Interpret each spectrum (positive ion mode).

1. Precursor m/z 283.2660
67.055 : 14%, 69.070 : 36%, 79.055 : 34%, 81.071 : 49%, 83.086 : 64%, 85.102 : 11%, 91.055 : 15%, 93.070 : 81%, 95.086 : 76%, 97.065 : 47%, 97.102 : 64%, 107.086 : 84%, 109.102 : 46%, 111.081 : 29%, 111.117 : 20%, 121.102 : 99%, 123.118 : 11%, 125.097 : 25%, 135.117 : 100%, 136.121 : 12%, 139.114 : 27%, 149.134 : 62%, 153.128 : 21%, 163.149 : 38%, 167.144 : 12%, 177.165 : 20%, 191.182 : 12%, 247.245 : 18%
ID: Mass differences fit 2 H2O to 247.245. By mass alone: 125.097 C8H13O+, 123.118 C9H15+, 111.117 C8H15+, 109.102 C8H13+, 97.102 C7H13+, 95.086 C7H11+, 85.102 C6H13+, 83.086 C6H11+, 81.071 C6H9+, 79.055 C6H7+, 69.070 C5H9+, 67.055 C5H7+. Retention 7.0 min.

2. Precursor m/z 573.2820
89.059 : 9%, 97.062 : 6% = C4H10NaO+, 102.066 : 8%, 123.079 : 13%, 124.081 : 5%, 133.084 : 13%, 137.095 : 5%, 171.102 : 7% = C9H15O3+, 177.111 : 6%, 189.161 : 5%, 195.100 : 5%, 227.128 : 8% = C12H19O4+, 435.324 : 5% = C28H44NaO2+, 453.333 : 50% = C28H46NaO3+, 454.336 : 21%, 455.341 : 6%, 475.315 : 100% = C30H44NaO3+, 476.319 : 40%, 477.321 : 5%, 493.325 : 66% = C30H46NaO4+, 494.330 : 22%
ID: Likely formula C30H46O7S ([M+Na]+, ion C30H46NaO7S+). Estimated probability 0.87. Retention 5.7 min.

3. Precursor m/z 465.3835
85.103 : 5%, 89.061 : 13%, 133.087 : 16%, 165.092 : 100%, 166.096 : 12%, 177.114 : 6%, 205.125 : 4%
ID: By mass alone: 89.061 C4H9O2+, 85.103 C6H13+. Retention 7.2 min.

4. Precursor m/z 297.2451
81.070 : 20% = C6H9+, 91.054 : 10% = C7H7+, 93.071 : 10% = C7H9+, 95.086 : 36% = C7H11+, 97.066 : 15% = C6H9O+, 107.087 : 21%, 109.068 : 13%, 109.102 : 25% = C8H13+, 113.059 : 13% = C6H9O2+, 119.085 : 15% = C9H11+, 121.102 : 18% = C9H13+, 123.043 : 9% = C7H7O2+, 123.082 : 25%, 123.118 : 10% = C9H15+, 131.086 : 16% = C10H11+, 135.080 : 10% = C9H11O+, 135.119 : 22%, 137.096 : 10% = C9H13O+, 145.102 : 11% = C11H13+, 147.121 : 12%, 169.124 : 31%, 169.158 : 24% = C11H21O+, 179.070 : 23%, 183.139 : 100% = C11H19O2+, 237.114 : 23%, 295.116 : 25%, 295.152 : 16%, 297.244 : 14% = precursor
ID: Tentative composition C18H33O3+. Estimated probability 0.80. Retention 6.9 min.

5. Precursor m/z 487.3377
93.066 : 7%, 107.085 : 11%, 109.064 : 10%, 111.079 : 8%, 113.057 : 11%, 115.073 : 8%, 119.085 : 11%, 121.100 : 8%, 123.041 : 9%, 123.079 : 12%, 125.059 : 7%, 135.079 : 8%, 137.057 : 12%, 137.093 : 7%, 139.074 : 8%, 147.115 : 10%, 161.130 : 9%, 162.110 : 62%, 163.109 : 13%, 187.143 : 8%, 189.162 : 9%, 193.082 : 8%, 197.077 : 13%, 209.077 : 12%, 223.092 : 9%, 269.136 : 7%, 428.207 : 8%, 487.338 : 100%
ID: Ion formula C30H47O5+; adduct and structure open. This scan alone may not settle the call. Retention 5.8 min.

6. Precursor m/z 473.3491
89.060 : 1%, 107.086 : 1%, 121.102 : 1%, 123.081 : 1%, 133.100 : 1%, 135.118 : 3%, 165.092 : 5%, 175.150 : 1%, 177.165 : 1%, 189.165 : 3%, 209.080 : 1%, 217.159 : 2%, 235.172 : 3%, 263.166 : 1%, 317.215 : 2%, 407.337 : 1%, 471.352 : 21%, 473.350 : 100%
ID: Tentative composition C30H47O4+. What was isolated is the M+2 isotope of that ion. Retention 6.9 min.

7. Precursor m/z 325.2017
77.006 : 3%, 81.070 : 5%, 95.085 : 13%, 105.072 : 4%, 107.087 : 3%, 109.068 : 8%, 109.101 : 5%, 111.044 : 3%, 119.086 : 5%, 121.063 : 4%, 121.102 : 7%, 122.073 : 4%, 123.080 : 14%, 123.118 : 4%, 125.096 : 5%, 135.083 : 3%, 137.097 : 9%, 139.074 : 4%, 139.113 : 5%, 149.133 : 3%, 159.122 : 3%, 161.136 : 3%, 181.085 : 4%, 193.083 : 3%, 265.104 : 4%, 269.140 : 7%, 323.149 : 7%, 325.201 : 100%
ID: Candidate ion formulas, none certain: C18H29O5+ (76% of fragment height). Mass differences fit C4H8 to 269.140. By mass alone: 149.133 C11H17+, 139.113 C9H15O+, 137.097 C9H13O+, 121.102 C9H13+, 81.070 C6H9+. Retention 7.2 min.

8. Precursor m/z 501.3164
97.063 : 14% = C6H9O+, 101.060 : 12% = C5H9O2+, 119.082 : 12%, 121.100 : 25% = C9H13+, 123.040 : 18%, 123.079 : 47%, 124.082 : 11%, 133.099 : 12% = C10H13+, 139.073 : 20%, 159.116 : 22% = C12H15+, 161.129 : 18%, 173.132 : 30% = C13H17+, 175.147 : 31% = C13H19+, 177.091 : 12% = C11H13O2+, 181.082 : 20%, 217.159 : 13% = C15H21O+, 219.136 : 15% = C14H19O2+, 221.115 : 12% = C13H17O3+, 229.120 : 18% = C15H17O2+, 230.125 : 12%, 235.168 : 33% = C15H23O2+, 247.132 : 22% = C15H19O3+, 255.118 : 12% = C20H15+, 265.145 : 13% = C15H21O4+, 437.302 : 33% = C29H41O3+, 455.312 : 17% = C29H43O4+, 465.297 : 16% = C30H41O4+, 501.319 : 100% = precursor
ID: Tentative composition C30H45O6+. Estimated probability 0.56. Retention 5.7 min.

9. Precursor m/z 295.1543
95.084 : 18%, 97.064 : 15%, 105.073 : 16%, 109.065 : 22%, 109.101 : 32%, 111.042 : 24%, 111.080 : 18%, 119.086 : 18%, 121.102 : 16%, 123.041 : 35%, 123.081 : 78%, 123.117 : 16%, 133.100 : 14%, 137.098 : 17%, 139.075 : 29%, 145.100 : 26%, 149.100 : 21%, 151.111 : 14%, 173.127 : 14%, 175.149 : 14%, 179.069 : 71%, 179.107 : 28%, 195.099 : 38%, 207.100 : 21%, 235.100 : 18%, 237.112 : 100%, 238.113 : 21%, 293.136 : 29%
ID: Candidate ion formulas, none certain: C16H23O5+ (79% of fragment height). Mass differences fit C6H10O5 to 133.100. By mass alone: 123.117 C9H15+, 121.102 C9H13+. Retention 7.4 min.

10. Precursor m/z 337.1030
77.038 : 1% = C6H5+ phenyl, 95.049 : 1% = C6H7O+, 105.033 : 15% = C7H5O+ benzoyl, 106.036 : 2%, 123.079 : 1%, 149.059 : 10% = C9H9O2+ (piece *CCOC(=O)c1ccccc1), 150.063 : 4%, 159.115 : 1%, 160.991 : 5%, 161.993 : 1%, 171.116 : 1%, 179.002 : 5%, 180.004 : 1%, 197.011 : 3%, 198.015 : 1%, 215.021 : 4%, 216.025 : 1%, 267.054 : 1%, 319.240 : 1%, 337.103 : 100% = precursor
ID: Likely Diethylene glycol dibenzoate, O=C(OCCOCCOC(=O)c1ccccc1)c1ccccc1 (C18H18O5, [M+Na]+). Estimated probability 0.86. Retention 6.0 min.
Ranked candidates for C18H18O5 [M+Na]+: Diethylene glycol dibenzoate, O=C(OCCOCCOC(=O)c1ccccc1)c1ccccc1: 86%; not listed: 14%

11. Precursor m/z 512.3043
97.064 : 4% = C6H9O+, 123.079 : 8%, 126.022 : 19% = C2H8NO3S+, 137.058 : 5% = C8H9O2+, 151.074 : 100% = C9H11O2+, 152.078 : 8%, 175.110 : 6% = C12H15O+, 177.089 : 6% = C11H13O2+, 189.126 : 4% = C13H17O+, 191.107 : 16% = C12H15O2+, 205.121 : 7% = C13H17O2+, 231.030 : 15%, 337.103 : 7%
ID: Likely formula C27H45NO6S ([M+H]+, ion C27H46NO6S+). Estimated probability 0.87. Retention 6.1 min.
Ranked candidates for C27H45NO6S [M+H]+: Cc1c(O)cc2c(c1C)OC(C)(CCCC(C)CCCC(C)CCC(=O)NCCS(=O)(=O)O)CC2 (in silico): 16%; not listed: 84%

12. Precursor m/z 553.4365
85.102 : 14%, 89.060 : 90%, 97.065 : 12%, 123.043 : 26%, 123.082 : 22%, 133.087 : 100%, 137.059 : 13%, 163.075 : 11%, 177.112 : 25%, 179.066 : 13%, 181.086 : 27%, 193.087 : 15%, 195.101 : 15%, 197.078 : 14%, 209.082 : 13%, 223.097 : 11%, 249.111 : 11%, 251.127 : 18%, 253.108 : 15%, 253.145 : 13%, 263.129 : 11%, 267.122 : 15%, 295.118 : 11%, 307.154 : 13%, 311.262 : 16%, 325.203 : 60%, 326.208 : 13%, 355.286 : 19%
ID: By mass alone: 89.060 C4H9O2+, 85.102 C6H13+. Commonly read as 89.060 (polyethylene glycol unit), though other structures fit. Retention 7.2 min.

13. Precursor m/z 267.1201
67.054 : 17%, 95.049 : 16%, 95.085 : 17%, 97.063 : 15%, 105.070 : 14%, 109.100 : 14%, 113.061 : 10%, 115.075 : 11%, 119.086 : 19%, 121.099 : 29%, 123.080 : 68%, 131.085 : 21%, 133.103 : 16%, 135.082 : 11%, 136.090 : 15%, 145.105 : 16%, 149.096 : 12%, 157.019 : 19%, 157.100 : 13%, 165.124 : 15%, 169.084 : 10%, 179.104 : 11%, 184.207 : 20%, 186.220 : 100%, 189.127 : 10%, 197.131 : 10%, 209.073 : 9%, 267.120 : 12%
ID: Mass differences fit C6H10O5 to 105.070. By mass alone: 113.061 C6H9O2+. Retention 6.1 min.

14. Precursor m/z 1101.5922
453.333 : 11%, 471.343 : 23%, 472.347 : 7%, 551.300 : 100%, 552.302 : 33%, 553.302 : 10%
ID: Tentative composition C60H93O14S2+. Much of the strong signal is not assigned to this ion. Retention 5.7 min.

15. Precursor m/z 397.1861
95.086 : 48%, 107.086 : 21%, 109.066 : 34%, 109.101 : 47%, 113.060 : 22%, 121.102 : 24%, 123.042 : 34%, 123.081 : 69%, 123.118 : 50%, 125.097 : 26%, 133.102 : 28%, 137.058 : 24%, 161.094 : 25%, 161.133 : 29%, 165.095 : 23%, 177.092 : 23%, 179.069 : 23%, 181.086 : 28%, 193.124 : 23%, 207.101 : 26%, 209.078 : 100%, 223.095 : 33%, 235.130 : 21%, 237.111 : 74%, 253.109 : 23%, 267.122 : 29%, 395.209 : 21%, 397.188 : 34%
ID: Candidate ion formulas, none certain: C20H29O8+ (96% of fragment height). By mass alone: 125.097 C8H13O+, 123.118 C9H15+, 121.102 C9H13+, 109.066 C7H9O+, 107.086 C8H11+. Retention 7.6 min.

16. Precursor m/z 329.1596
88.076 : 24%, 97.065 : 39% = C6H9O+, 99.045 : 24% = C5H7O2+, 99.081 : 26% = C6H11O+, 106.087 : 24%, 109.065 : 36% = C7H9O+, 109.103 : 33%, 115.075 : 27% = C6H11O2+, 119.090 : 33%, 121.100 : 54% = C9H13+, 123.043 : 33% = C7H7O2+, 123.080 : 100%, 123.115 : 29% = C9H15+, 125.094 : 27% = C8H13O+, 131.089 : 41%, 137.095 : 44% = C9H13O+, 139.007 : 25%, 139.076 : 27% = C8H11O2+, 163.114 : 29%, 169.088 : 28%, 179.105 : 34% = C11H15O2+, 181.087 : 26% = C10H13O3+, 197.078 : 25% = C10H13O4+, 255.122 : 25% = C13H19O5+, 286.309 : 29%, 312.330 : 67%, 313.330 : 30%, 327.255 : 47%
ID: Tentative composition C16H25O7+. Another ion of the same compound would help confirm this. Estimated probability 0.56. Retention 6.5 min.

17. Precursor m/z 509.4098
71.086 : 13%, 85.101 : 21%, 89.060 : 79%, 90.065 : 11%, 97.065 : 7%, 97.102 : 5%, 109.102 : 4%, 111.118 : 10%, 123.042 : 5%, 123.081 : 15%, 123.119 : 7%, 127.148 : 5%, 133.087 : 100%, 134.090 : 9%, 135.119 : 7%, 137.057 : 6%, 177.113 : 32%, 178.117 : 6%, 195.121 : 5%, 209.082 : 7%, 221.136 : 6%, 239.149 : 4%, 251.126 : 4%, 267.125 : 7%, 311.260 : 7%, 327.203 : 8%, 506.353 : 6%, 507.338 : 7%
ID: By mass alone: 111.118 C8H15+, 89.060 C4H9O2+, 85.101 C6H13+, 71.086 C5H11+. Commonly read as 89.060 (polyethylene glycol unit), though other structures fit. Retention 7.2 min.

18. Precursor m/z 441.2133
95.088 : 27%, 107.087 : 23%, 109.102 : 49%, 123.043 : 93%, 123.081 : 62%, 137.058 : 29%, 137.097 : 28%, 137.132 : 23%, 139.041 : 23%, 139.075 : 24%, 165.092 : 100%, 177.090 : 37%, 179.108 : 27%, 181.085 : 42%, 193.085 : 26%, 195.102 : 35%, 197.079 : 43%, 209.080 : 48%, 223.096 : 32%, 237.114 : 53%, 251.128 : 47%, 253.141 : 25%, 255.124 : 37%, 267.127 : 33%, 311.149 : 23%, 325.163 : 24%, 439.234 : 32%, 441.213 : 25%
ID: By mass alone: 137.097 C9H13O+, 109.102 C8H13+, 107.087 C8H11+. Retention 7.5 min.

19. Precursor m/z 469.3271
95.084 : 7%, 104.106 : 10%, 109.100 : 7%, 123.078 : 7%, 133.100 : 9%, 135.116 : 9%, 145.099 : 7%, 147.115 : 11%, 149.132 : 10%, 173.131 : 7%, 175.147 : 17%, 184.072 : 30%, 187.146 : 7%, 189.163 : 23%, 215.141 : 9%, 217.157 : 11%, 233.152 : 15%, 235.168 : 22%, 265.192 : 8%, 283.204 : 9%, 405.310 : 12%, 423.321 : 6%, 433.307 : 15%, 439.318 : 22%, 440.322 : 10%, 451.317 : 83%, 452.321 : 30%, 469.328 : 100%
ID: Mass differences fit H2O to 451.317, CH2O to 439.318, 2 H2O to 433.307, CH2O2 + H2O to 405.310. By mass alone: 104.106 C5H14NO+. Retention 5.8 min.

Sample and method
Source: Homo sapiens
MS platform: maXis
Preparation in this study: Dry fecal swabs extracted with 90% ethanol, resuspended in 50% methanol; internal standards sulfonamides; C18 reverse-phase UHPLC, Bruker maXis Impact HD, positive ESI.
Material: feces (swab extract)
Method: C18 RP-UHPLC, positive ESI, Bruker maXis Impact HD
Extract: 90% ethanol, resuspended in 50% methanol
Project: feeding study
